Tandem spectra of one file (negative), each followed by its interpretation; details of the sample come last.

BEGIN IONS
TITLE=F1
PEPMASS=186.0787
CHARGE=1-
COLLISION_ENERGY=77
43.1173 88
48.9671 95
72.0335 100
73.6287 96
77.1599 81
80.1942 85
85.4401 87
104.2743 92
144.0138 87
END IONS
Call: Tentative composition C9H8N5-. Some main peaks are unassigned, so the spectrum may be mixed. The spectrum may be mixed. Eluted at 2.8 min.

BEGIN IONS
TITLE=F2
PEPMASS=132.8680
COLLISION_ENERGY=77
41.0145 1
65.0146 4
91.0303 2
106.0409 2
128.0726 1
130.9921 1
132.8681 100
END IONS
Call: Unassigned. Eluted at 3.2 min.

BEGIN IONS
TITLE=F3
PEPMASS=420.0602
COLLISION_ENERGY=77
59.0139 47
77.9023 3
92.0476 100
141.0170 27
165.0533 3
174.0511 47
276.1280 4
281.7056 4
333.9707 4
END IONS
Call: Candidate ion formulas, none certain: C20H14F3NO4P- 0.90. The first would be C20H15F3NO4P as [M-H]-. Eluted at 9.0 min.

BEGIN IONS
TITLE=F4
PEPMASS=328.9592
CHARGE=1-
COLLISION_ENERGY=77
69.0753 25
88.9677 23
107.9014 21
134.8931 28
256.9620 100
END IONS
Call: Likely inorganic or metal-containing ion. Eluted at 17.7 min.

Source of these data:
Sample origin: Escherichia coli
Instrument: Thermo Orbitrap Exploris 240
Preparation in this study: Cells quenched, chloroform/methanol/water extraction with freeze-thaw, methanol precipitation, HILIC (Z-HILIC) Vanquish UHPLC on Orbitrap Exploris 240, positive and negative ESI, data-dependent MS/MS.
Time: 4 h
Treatment: untreated growth control
Material: bacterial cell pellet
Strain: clinical isolate
Project: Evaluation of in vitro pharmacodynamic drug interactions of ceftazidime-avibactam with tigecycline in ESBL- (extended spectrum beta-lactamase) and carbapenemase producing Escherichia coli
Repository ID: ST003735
